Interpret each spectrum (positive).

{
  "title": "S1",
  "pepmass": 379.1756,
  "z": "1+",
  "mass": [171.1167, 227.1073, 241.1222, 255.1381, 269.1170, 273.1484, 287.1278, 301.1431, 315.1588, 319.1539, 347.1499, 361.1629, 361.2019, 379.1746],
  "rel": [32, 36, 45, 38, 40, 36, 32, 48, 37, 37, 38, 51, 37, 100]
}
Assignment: Likely formula C20H26O7 ([M+H]+, ion C20H27O7+). Estimated probability 0.88. Observed at 7.6 min.
Annotated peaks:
- 171.1167 C13H15+
- 227.1073 C15H15O2+
- 241.1222 C16H17O2+
- 255.1381 C17H19O2+
- 269.1170 C17H17O3+
- 273.1484 C17H21O3+
- 287.1278 C17H19O4+
- 301.1431 C18H21O4+
- 315.1588 C19H23O4+
- 319.1539 C18H23O5+
- 347.1499 C19H23O6+
- 379.1746 C20H27O7+ precursor

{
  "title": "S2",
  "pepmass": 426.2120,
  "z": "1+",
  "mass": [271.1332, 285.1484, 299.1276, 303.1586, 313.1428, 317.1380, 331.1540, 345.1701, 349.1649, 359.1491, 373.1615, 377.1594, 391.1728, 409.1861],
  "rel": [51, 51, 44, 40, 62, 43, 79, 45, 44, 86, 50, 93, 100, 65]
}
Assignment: Composition C21H32NO8+; not identified further. Estimated probability 1.00. Observed at 7.6 min.
Annotated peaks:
- 285.1484 C18H21O3+
- 299.1276 C18H19O4+
- 303.1586 C18H23O4+
- 313.1428 C19H21O4+
- 317.1380 C18H21O5+
- 331.1540 C19H23O5+
- 345.1701 C20H25O5+
- 349.1649 C19H25O6+
- 359.1491 C20H23O6+
- 377.1594 C20H25O7+
- 409.1861 C21H29O8+

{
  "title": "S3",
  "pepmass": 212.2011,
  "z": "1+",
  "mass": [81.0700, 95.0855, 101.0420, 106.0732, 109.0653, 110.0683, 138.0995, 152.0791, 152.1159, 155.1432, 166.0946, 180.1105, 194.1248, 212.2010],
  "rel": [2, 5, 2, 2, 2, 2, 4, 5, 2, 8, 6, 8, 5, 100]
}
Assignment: Tentative composition C13H26NO+. Observed at 7.1 min.

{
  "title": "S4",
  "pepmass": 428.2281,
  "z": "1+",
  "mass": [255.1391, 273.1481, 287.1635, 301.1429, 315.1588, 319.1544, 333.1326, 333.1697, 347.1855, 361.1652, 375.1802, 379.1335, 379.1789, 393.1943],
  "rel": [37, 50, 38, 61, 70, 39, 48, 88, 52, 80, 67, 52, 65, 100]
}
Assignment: Likely formula C21H30O8 ([M+NH4]+, ion C21H34NO8+). Estimated probability 0.93. Observed at 7.5 min.
Annotated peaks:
- 287.1635 C18H23O3+
- 301.1429 C18H21O4+
- 315.1588 C19H23O4+
- 319.1544 C18H23O5+
- 333.1326 C18H21O6+
- 333.1697 C19H25O5+
- 347.1855 C20H27O5+
- 361.1652 C20H25O6+
- 375.1802 C21H27O6+

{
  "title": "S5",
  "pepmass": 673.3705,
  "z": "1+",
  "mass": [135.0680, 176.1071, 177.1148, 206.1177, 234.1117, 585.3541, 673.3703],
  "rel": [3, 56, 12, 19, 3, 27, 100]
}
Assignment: Formula candidates: C36H53N2O10+ (score 0.19, explains 96%). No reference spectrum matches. Observed at 6.8 min.

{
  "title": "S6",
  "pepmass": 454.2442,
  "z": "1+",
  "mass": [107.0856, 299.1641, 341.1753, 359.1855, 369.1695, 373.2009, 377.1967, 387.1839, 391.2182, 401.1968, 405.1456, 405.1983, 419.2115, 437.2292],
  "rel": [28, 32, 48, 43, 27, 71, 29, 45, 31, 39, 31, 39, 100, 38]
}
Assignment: Likely formula C23H32O8 ([M+NH4]+, ion C23H36NO8+). Estimated probability 0.95. Observed at 7.8 min.
Annotated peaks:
- 107.0856 C8H11+
- 341.1753 C21H25O4+
- 359.1855 C21H27O5+
- 369.1695 C22H25O5+
- 373.2009 C22H29O5+
- 377.1967 C21H29O6+
- 401.1968 C23H29O6+

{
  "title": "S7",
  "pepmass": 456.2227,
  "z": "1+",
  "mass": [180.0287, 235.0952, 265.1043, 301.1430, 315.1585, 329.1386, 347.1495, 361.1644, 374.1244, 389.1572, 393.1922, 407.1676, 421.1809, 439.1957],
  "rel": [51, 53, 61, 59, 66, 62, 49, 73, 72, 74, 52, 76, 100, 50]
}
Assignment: Composition C22H34NO9+; not identified further. Estimated probability 0.99. Observed at 7.6 min.
Annotated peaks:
- 180.0287 C8H6NO4+
- 315.1585 C19H23O4+
- 329.1386 C19H21O5+
- 347.1495 C19H23O6+
- 361.1644 C20H25O6+
- 393.1922 C21H29O7+
- 439.1957 C22H31O9+

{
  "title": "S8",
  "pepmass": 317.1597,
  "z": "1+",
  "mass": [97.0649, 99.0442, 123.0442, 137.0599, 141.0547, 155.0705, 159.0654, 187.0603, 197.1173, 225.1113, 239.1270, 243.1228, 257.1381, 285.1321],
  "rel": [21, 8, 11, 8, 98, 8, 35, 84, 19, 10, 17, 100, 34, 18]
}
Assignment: Likely formula C15H24O7 ([M+H]+, ion C15H25O7+). Estimated probability 0.90. Observed at 7.7 min.
Annotated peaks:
- 97.0649 C6H9O+
- 99.0442 C5H7O2+
- 123.0442 C7H7O2+
- 137.0599 C8H9O2+
- 141.0547 C7H9O3+
- 155.0705 C8H11O3+
- 159.0654 C7H11O4+
- 187.0603 C8H11O5+
- 197.1173 C11H17O3+
- 225.1113 C12H17O4+
- 239.1270 C13H19O4+
- 243.1228 C12H19O5+
- 257.1381 C13H21O5+

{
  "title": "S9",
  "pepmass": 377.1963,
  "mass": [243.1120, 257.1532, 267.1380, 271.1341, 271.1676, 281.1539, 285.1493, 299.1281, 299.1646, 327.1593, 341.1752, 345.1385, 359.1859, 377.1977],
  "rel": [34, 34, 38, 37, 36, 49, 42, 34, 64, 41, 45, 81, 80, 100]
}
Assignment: Likely formula C21H28O6 ([M+H]+, ion C21H29O6+). Class: Prenol lipids. Estimated probability 0.89. Observed at 7.4 min.
Chance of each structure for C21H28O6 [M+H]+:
- picrasin B, COC1=C(C)C2CC(=O)OC3CC4C(C)CC(O)C(=O)C4(C)C(C1=O)C32C 21%
- 12alpha-Hydroxy-13,18-dehydroparain, C=C1C(O)C(O)C2C3(C)C(=O)C(OC)=CC(C)C3CC3OC(=O)CC1C32C 13%
- something else 66%
Annotated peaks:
- 257.1532 C17H21O2+
- 267.1380 C18H19O2+
- 271.1341 C17H19O3+
- 281.1539 C19H21O2+
- 285.1493 C18H21O3+
- 299.1281 C18H19O4+
- 299.1646 C19H23O3+
- 327.1593 C20H23O4+
- 341.1752 C21H25O4+
- 359.1859 C21H27O5+
- 377.1977 C21H29O6+ precursor

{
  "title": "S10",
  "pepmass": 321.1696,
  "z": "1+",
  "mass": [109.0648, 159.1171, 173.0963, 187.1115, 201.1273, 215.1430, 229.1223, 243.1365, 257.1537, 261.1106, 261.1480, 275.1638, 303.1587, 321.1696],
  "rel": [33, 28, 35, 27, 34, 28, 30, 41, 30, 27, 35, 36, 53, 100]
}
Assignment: Likely formula C18H24O5 ([M+H]+, ion C18H25O5+). Estimated probability 0.84. Observed at 7.6 min.
Annotated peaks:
- 109.0648 C7H9O+
- 159.1171 C12H15+
- 173.0963 C12H13O+
- 187.1115 C13H15O+
- 201.1273 C14H17O+
- 215.1430 C15H19O+
- 229.1223 C15H17O2+
- 257.1537 C17H21O2+
- 261.1480 C16H21O3+
- 275.1638 C17H23O3+
- 303.1587 C18H23O4+
- 321.1696 C18H25O5+ precursor

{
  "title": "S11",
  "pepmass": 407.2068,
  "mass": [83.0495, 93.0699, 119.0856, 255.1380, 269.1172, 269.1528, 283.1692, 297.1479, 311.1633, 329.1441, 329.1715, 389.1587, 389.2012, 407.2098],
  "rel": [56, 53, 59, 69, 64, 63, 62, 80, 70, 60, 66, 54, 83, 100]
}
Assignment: Tentative composition C22H31O7+. Estimated probability 0.81. Observed at 7.5 min.
Annotated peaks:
- 83.0495 C5H7O+
- 93.0699 C7H9+
- 119.0856 C9H11+
- 255.1380 C17H19O2+
- 269.1528 C18H21O2+
- 283.1692 C19H23O2+
- 297.1479 C19H21O3+
- 311.1633 C20H23O3+
- 407.2098 C22H31O7+ precursor

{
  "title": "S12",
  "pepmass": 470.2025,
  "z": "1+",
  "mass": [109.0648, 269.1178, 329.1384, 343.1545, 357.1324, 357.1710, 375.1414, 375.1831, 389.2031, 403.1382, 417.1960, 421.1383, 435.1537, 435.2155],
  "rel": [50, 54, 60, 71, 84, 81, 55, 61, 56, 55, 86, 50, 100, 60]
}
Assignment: Composition C22H32NO10+; not identified further. A better scan would help confirm this. Estimated probability 0.98. Observed at 6.9 min.
Annotated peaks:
- 109.0648 C7H9O+
- 329.1384 C19H21O5+
- 343.1545 C20H23O5+
- 357.1324 C20H21O6+
- 357.1710 C21H25O5+
- 403.1382 C21H23O8+

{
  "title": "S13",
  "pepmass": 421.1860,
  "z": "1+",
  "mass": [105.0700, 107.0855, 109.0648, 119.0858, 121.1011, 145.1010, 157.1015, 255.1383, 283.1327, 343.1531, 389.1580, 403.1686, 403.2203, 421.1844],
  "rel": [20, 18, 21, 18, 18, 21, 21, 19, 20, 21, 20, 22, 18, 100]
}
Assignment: Tentative composition C22H29O8+. Estimated probability 0.81. Observed at 7.5 min.
Chance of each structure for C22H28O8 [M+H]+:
- Eupacunoxin, C=C1C(=O)OC2C=C(C)C(OC(C)=O)CC(O)C(C)=CC(OC(=O)C3(C)OC3C)C12 10%
- something else 90%
Annotated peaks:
- 105.0700 C8H9+
- 107.0855 C8H11+
- 109.0648 C7H9O+
- 119.0858 C9H11+
- 121.1011 C9H13+
- 145.1010 C11H13+
- 157.1015 C12H13+
- 255.1383 C17H19O2+
- 283.1327 C18H19O3+
- 343.1531 C20H23O5+
- 389.1580 C21H25O7+
- 421.1844 C22H29O8+ precursor

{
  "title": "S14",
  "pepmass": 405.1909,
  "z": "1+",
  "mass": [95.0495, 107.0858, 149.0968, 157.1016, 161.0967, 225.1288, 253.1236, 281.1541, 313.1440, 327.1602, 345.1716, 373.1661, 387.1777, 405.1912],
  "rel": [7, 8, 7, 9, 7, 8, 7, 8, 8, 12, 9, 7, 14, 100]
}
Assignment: Likely formula C22H28O7 ([M+H]+, ion C22H29O7+). Estimated probability 0.83. Observed at 7.8 min.
Annotated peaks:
- 95.0495 C6H7O+
- 107.0858 C8H11+
- 149.0968 C10H13O+
- 157.1016 C12H13+
- 161.0967 C11H13O+
- 253.1236 C17H17O2+
- 281.1541 C19H21O2+
- 313.1440 C19H21O4+
- 327.1602 C20H23O4+
- 373.1661 C21H25O6+
- 405.1912 C22H29O7+ precursor

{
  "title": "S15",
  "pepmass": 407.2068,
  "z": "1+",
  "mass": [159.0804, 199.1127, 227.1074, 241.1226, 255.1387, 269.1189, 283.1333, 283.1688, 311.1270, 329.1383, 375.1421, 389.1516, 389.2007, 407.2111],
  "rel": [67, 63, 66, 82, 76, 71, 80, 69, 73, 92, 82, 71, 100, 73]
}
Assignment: Likely formula C22H30O7 ([M+H]+, ion C22H31O7+). Estimated probability 0.92. Observed at 7.1 min.
Annotated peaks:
- 159.0804 C11H11O+
- 199.1127 C14H15O+
- 227.1074 C15H15O2+
- 241.1226 C16H17O2+
- 255.1387 C17H19O2+
- 283.1688 C19H23O2+
- 311.1270 C19H19O4+
- 329.1383 C19H21O5+
- 407.2111 C22H31O7+ precursor

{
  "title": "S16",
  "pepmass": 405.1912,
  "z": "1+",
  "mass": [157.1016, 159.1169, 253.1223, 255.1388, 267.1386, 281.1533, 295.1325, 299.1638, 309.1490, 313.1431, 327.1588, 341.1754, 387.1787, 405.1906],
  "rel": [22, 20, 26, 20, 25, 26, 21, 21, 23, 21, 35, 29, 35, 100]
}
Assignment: Likely formula C22H28O7 ([M+H]+, ion C22H29O7+). Estimated probability 0.83. Observed at 7.3 min.
Annotated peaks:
- 157.1016 C12H13+
- 159.1169 C12H15+
- 253.1223 C17H17O2+
- 255.1388 C17H19O2+
- 267.1386 C18H19O2+
- 281.1533 C19H21O2+
- 295.1325 C19H19O3+
- 299.1638 C19H23O3+
- 309.1490 C20H21O3+
- 313.1431 C19H21O4+
- 327.1588 C20H23O4+
- 341.1754 C21H25O4+
- 405.1906 C22H29O7+ precursor

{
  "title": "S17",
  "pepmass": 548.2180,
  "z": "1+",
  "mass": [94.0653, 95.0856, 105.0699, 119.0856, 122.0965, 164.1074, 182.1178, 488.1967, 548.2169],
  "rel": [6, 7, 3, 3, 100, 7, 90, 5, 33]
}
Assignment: Formula candidates: C20H38NO16+ (score 0.56, explains 100%); C24H40NO9P2+ (score 0.36, explains 100%). Assuming C20H38NO16+: main product ions: 488.1967 C18H34NO14+, 182.1178 C10H16NO2+, 164.1074 C10H14NO+, 122.0965 C8H12N+, 95.0856 C7H11+, 94.0653 C6H8N+. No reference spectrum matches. Observed at 7.8 min.

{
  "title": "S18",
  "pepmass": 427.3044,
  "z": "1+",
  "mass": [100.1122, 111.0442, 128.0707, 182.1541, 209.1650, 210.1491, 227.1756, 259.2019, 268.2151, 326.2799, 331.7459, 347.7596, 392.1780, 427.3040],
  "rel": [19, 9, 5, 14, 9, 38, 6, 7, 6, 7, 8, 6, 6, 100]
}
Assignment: Small ions: 128.0707 C6H10NO2+, 111.0442 C6H7O2+, 100.1122 C6H14N+. No confident formula. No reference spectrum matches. Observed at 6.9 min.

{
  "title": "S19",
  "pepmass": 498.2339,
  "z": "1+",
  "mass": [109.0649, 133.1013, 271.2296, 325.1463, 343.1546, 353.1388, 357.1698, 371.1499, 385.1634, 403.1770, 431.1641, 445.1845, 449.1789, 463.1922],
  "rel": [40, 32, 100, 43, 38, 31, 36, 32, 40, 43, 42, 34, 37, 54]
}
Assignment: Tentative composition C24H36NO10+. Estimated probability 0.81. Observed at 7.3 min.
Annotated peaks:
- 109.0649 C7H9O+
- 133.1013 C10H13+
- 271.2296 C19H29N+•
- 353.1388 C21H21O5+
- 357.1698 C21H25O5+
- 371.1499 C21H23O6+
- 385.1634 C22H25O6+
- 403.1770 C22H27O7+
- 445.1845 C24H29O8+

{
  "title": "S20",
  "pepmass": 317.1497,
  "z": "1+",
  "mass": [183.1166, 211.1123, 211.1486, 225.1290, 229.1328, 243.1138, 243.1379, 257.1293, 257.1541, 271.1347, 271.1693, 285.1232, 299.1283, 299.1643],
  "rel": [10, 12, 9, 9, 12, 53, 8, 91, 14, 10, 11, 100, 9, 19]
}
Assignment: Likely formula C17H20N2O4 ([M+H]+, ion C17H21N2O4+). Estimated probability 0.80. Observed at 7.0 min.
Annotated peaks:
- 183.1166 C14H15+
- 211.1123 C15H15O+
- 211.1486 C16H19+
- 229.1328 C14H17N2O+
- 243.1138 C14H15N2O2+
- 243.1379 C16H19O2+
- 257.1293 C15H17N2O2+
- 285.1232 C16H17N2O3+

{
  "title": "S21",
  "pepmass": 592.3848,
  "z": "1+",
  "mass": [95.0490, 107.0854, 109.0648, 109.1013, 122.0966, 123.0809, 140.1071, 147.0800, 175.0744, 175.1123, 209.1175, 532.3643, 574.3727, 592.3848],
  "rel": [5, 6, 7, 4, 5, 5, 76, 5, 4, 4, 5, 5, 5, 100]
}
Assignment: Tentative composition C33H54NO8+. Estimated probability 0.54. Observed at 7.0 min.
Annotated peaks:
- 95.0490 C6H7O+
- 107.0854 C8H11+
- 109.0648 C7H9O+
- 109.1013 C8H13+
- 122.0966 C8H12N+
- 123.0809 C8H11O+
- 140.1071 C8H14NO+
- 147.0800 C10H11O+
- 175.1123 C12H15O+
- 209.1175 C12H17O3+
- 532.3643 C31H50NO6+
- 574.3727 C33H52NO7+
- 592.3848 C33H54NO8+ precursor

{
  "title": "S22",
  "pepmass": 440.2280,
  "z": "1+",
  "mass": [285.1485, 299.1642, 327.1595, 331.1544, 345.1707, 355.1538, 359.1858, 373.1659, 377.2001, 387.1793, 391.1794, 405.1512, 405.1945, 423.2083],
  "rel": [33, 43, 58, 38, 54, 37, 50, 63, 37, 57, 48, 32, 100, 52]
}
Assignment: Likely formula C22H30O8 ([M+NH4]+, ion C22H34NO8+). Estimated probability 0.94. Observed at 7.3 min.
Annotated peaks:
- 299.1642 C19H23O3+
- 327.1595 C20H23O4+
- 331.1544 C19H23O5+
- 345.1707 C20H25O5+
- 355.1538 C21H23O5+
- 359.1858 C21H27O5+
- 373.1659 C21H25O6+
- 387.1793 C22H27O6+

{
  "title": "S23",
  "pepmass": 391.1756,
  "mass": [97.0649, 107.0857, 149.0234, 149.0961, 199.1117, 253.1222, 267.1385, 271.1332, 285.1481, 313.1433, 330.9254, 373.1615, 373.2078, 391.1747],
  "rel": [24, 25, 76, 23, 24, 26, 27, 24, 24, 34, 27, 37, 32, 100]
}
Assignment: Likely formula C21H26O7 ([M+H]+, ion C21H27O7+). Estimated probability 0.77. Observed at 7.2 min.
Annotated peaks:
- 97.0649 C6H9O+
- 107.0857 C8H11+
- 149.0234 C8H5O3+
- 149.0961 C10H13O+
- 199.1117 C14H15O+
- 253.1222 C17H17O2+
- 267.1385 C18H19O2+
- 271.1332 C17H19O3+
- 285.1481 C18H21O3+
- 313.1433 C19H21O4+
- 391.1747 C21H27O7+ precursor

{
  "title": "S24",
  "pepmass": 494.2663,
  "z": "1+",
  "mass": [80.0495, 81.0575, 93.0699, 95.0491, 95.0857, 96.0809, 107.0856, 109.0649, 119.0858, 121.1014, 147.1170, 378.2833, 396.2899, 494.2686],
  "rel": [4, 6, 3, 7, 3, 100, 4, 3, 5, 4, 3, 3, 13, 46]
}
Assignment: Neutral losses: H3PO4 to 396.2899. Formula candidates: C26H41NO6P+ (score 0.79, explains 96%). The first would be C26H40NO6P as [M+H]+. Assuming C26H41NO6P+: peaks explained: 396.2899 C26H38NO2+, 119.0858 C9H11+, 96.0809 C6H10N+, 95.0491 C6H7O+. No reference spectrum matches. Observed at 7.7 min.

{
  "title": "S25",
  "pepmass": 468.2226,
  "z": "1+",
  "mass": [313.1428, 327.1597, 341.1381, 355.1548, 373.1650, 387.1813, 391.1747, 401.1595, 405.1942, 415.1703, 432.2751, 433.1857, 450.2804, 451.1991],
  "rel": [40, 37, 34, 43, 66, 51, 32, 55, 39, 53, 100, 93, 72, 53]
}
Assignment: Likely formula C23H30O9 ([M+NH4]+, ion C23H34NO9+). Estimated probability 0.92. Observed at 6.8 min.
Annotated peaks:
- 327.1597 C20H23O4+
- 341.1381 C20H21O5+
- 355.1548 C21H23O5+
- 373.1650 C21H25O6+
- 387.1813 C22H27O6+
- 391.1747 C21H27O7+
- 401.1595 C22H25O7+
- 433.1857 C23H29O8+

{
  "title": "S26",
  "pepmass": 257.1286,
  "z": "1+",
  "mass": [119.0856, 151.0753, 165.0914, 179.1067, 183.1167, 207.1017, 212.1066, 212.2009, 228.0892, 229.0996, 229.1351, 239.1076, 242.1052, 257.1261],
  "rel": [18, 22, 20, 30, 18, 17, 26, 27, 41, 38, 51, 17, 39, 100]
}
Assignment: Neutral losses: CH3NO to 212.1066. Small ions: 119.0856 C9H11+. No confident formula. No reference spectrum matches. Observed at 7.3 min.

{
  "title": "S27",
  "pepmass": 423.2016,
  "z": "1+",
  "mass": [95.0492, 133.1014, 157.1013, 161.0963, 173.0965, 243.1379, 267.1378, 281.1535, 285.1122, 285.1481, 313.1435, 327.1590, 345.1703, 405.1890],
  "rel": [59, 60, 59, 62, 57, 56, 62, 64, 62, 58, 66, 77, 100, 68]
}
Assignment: Likely formula C22H30O8 ([M+H]+, ion C22H31O8+). Estimated probability 0.89. Observed at 7.4 min.
Annotated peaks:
- 95.0492 C6H7O+
- 133.1014 C10H13+
- 157.1013 C12H13+
- 161.0963 C11H13O+
- 173.0965 C12H13O+
- 243.1379 C16H19O2+
- 281.1535 C19H21O2+
- 285.1481 C18H21O3+
- 313.1435 C19H21O4+
- 327.1590 C20H23O4+
- 345.1703 C20H25O5+

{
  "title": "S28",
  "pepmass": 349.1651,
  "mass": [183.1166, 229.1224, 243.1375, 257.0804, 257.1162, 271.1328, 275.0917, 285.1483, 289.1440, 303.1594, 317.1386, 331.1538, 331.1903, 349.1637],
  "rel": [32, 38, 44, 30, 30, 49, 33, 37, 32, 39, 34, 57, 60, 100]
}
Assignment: Composition C19H25O6+; not identified further. Estimated probability 1.00. Observed at 7.6 min.
Annotated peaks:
- 183.1166 C14H15+
- 229.1224 C15H17O2+
- 243.1375 C16H19O2+
- 271.1328 C17H19O3+
- 275.0917 C15H15O5+
- 285.1483 C18H21O3+
- 289.1440 C17H21O4+
- 303.1594 C18H23O4+
- 317.1386 C18H21O5+
- 331.1538 C19H23O5+
- 349.1637 C19H25O6+ precursor

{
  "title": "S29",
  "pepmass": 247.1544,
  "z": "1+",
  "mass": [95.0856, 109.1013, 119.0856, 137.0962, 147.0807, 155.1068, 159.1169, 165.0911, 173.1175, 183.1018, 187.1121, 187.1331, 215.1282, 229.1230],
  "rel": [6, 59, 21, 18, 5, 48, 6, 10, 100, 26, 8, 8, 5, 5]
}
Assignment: [M+H]+ of C12H22O5; a weak lead is dimethyl 2-hydroxydecanedioate, COC(=O)CCCCCCCC(O)C(=O)OC or something close to it. Estimated probability 0.51. Observed at 7.7 min.
Chance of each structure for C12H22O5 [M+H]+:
- dimethyl 2-hydroxydecanedioate, COC(=O)CCCCCCCC(O)C(=O)OC 35%
- something else 65%
Annotated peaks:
- 95.0856 C7H11+
- 109.1013 C8H13+
- 119.0856 C9H11+
- 137.0962 C9H13O+
- 147.0807 C10H11O+
- 155.1068 C9H15O2+
- 165.0911 C10H13O2+
- 173.1175 C9H17O3+
- 183.1018 C10H15O3+
- 187.1331 C10H19O3+
- 215.1282 C11H19O4+

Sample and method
Source given for the study: environmental samples
MS platform: Q Exactive
Study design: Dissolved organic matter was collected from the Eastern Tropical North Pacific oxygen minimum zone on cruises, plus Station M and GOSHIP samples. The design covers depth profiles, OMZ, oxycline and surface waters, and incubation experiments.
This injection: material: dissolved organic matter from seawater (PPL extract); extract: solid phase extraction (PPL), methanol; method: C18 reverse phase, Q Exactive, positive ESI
Project: Lab ETNP 2017 and 2018
